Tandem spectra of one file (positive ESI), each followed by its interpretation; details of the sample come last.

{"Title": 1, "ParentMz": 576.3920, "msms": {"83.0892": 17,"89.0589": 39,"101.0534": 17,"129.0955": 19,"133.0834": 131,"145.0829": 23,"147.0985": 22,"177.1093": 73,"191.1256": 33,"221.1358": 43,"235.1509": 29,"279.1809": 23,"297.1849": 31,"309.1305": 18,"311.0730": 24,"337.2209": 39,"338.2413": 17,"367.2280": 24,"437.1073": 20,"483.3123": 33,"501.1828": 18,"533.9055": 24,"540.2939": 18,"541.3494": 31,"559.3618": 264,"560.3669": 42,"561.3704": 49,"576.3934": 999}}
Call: Losses from the precursor: NH3 to 559.3618. Small ions: 89.0589 C4H9O2+. Formula: undetermined. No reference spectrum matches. Elutes at 3.5 min.

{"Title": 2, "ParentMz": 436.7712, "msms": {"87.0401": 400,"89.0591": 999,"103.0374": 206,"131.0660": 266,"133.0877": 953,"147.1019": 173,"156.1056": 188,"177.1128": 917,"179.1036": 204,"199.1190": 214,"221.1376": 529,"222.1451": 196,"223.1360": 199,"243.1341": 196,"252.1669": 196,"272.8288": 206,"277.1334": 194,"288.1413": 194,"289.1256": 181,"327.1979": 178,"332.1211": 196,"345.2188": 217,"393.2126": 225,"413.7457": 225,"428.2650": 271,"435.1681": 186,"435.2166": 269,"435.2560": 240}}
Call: Small ions: 103.0374 C4H7O3+, 89.0591 C4H9O2+. Possible markers: 89.0591 (polyethylene glycol unit). Formula: undetermined. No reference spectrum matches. Elutes at 3.3 min.

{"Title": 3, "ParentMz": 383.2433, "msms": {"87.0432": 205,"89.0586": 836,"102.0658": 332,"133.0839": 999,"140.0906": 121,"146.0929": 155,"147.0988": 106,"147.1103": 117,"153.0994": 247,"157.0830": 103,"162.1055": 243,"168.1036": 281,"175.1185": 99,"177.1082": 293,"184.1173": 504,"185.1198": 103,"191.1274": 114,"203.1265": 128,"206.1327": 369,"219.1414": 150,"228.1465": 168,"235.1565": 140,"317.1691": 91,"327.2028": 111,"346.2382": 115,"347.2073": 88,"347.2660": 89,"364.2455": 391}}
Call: Small ions: 89.0586 C4H9O2+, 87.0432 C4H7O2+. Possible markers: 89.0586 (polyethylene glycol unit). Formula: undetermined. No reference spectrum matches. Elutes at 3.6 min.

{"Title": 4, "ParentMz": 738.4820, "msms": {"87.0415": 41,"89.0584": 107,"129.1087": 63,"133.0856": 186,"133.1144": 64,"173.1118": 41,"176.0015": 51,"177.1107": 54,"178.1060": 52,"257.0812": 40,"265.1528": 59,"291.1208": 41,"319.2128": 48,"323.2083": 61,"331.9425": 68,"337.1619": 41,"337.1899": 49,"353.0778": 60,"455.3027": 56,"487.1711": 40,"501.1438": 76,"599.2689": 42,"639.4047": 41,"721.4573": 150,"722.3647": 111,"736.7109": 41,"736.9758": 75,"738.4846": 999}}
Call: Losses from the precursor: NH3 to 721.4573. Small ions: 89.0584 C4H9O2+. Possible markers: 89.0584 (polyethylene glycol unit). Formula: undetermined. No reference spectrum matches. Elutes at 3.6 min.

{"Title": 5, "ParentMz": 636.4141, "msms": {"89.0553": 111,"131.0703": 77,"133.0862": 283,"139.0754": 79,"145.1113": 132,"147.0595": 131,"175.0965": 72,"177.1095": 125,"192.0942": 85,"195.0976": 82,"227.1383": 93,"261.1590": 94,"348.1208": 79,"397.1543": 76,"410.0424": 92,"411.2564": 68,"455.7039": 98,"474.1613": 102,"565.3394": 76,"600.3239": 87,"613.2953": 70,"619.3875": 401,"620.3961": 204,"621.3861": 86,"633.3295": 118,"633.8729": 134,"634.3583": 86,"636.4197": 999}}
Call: Tentative composition C28H62NO14+. This spectrum alone may not be enough to confirm it. Elutes at 3.3 min.

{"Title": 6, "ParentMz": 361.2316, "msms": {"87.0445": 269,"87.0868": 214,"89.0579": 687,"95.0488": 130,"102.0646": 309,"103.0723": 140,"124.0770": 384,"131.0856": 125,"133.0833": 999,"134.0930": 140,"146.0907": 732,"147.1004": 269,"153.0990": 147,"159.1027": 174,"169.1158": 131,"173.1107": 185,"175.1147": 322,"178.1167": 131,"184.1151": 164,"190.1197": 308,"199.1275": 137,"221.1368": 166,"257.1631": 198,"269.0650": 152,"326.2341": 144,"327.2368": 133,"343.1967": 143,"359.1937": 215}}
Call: Small ions: 89.0579 C4H9O2+, 87.0445 C4H7O2+. Possible markers: 89.0579 (polyethylene glycol unit). Formula: undetermined. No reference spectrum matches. Elutes at 3.5 min.

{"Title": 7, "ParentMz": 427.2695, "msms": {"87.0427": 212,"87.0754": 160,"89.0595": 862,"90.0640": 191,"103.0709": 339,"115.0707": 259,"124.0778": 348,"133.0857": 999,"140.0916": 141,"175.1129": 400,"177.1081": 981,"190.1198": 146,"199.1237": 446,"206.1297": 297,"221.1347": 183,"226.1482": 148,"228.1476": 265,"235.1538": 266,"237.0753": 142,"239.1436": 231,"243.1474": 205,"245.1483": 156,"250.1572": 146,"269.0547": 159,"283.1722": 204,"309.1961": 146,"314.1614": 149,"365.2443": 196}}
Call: Small ions: 89.0595 C4H9O2+, 87.0427 C4H7O2+. Possible markers: 89.0595 (polyethylene glycol unit). Formula: undetermined. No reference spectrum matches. Elutes at 3.7 min.

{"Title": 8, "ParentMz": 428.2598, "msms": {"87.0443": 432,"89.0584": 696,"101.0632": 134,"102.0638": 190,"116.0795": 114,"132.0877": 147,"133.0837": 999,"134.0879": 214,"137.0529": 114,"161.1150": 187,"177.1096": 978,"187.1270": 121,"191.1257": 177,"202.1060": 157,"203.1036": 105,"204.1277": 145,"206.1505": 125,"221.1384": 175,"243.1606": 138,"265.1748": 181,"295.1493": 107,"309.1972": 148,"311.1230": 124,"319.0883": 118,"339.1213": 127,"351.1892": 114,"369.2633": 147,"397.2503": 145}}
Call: Small ions: 89.0584 C4H9O2+, 87.0443 C4H7O2+. Possible markers: 89.0584 (polyethylene glycol unit). Formula: undetermined. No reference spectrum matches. Elutes at 3.3 min.

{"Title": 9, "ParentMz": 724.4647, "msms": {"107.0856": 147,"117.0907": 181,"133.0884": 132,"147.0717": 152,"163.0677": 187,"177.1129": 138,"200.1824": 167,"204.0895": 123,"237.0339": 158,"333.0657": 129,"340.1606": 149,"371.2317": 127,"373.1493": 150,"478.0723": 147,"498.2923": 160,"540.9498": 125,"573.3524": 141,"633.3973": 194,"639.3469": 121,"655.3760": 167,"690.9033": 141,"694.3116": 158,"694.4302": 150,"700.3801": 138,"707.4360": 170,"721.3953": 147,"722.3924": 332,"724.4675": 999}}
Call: Losses from the precursor: NH3 to 707.4360, C3H9NO2 to 633.3973. Formula: undetermined. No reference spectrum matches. Elutes at 3.4 min.

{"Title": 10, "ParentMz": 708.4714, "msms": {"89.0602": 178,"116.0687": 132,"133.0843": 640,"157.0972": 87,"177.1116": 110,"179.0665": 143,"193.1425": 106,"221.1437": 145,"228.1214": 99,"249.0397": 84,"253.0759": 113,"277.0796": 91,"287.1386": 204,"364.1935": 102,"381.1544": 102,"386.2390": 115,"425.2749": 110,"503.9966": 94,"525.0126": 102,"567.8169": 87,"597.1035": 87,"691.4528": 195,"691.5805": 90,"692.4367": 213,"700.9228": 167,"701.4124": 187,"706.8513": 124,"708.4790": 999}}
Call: Small ions: 116.0687 C5H10NO2+, 89.0602 C4H9O2+. Possible markers: 89.0602 (polyethylene glycol unit). Formula: undetermined. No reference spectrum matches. Elutes at 3.7 min.

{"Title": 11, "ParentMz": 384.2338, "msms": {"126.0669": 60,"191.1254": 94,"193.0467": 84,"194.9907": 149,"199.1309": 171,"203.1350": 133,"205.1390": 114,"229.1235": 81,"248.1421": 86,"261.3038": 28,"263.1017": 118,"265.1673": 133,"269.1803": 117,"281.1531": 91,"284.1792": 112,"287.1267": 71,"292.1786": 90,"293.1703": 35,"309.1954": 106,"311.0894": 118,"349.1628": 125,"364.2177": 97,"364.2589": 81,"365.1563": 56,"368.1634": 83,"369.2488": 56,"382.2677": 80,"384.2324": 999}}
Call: Ion formula C18H35NNaO6+; adduct and structure open. Another ion of the same compound would help confirm this. Elutes at 3.3 min.

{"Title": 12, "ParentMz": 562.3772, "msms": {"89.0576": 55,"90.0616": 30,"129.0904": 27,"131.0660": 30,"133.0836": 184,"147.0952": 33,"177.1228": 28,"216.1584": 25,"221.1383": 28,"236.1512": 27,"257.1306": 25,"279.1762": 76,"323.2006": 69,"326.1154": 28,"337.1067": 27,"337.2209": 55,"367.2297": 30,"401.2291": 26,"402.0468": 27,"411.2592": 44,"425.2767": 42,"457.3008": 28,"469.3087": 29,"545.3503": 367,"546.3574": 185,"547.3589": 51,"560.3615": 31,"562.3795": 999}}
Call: Losses from the precursor: NH3 to 545.3503. Formula: undetermined. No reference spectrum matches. Elutes at 3.3 min.

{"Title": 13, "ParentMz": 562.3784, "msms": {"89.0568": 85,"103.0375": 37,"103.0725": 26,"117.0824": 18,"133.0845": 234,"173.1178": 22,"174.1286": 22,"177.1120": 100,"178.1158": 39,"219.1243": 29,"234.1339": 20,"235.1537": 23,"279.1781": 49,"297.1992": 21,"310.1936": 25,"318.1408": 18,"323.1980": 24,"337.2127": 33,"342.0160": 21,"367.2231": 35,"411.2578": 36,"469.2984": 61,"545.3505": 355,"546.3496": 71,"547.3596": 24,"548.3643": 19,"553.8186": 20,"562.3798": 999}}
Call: Losses from the precursor: NH3 to 545.3505. Small ions: 103.0375 C4H7O3+. Formula: undetermined. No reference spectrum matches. Elutes at 3.3 min.

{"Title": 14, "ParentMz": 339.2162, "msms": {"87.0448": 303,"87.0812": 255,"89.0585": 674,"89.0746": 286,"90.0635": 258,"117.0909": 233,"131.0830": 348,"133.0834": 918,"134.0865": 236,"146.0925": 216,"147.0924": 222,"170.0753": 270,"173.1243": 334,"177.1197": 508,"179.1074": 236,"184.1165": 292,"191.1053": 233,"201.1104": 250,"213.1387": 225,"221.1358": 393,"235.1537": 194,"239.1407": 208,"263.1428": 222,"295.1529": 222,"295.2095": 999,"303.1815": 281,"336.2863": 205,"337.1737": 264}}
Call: Small ions: 89.0585 C4H9O2+, 87.0448 C4H7O2+. Possible markers: 89.0585 (polyethylene glycol unit). Formula: undetermined. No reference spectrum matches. Elutes at 3.5 min.

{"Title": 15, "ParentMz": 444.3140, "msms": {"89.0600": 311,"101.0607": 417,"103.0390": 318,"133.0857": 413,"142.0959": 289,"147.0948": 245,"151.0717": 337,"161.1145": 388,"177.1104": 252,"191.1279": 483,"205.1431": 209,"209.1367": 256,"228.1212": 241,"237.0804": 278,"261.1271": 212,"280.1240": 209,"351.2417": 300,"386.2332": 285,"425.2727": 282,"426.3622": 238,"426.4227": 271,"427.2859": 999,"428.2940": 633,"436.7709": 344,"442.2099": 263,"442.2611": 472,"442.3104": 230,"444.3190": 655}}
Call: Tentative composition C20H46NO9+. This spectrum alone may not be enough to confirm it. Elutes at 3.4 min.

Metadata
Sample origin: Homo sapiens
Instrument: maXis
Study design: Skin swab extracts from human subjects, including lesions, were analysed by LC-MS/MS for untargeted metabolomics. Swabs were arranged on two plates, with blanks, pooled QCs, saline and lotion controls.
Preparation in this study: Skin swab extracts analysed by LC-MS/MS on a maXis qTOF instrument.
Material: skin swab extract
Dataset: skin swabs
Keywords: skin swabs, lesions
Repository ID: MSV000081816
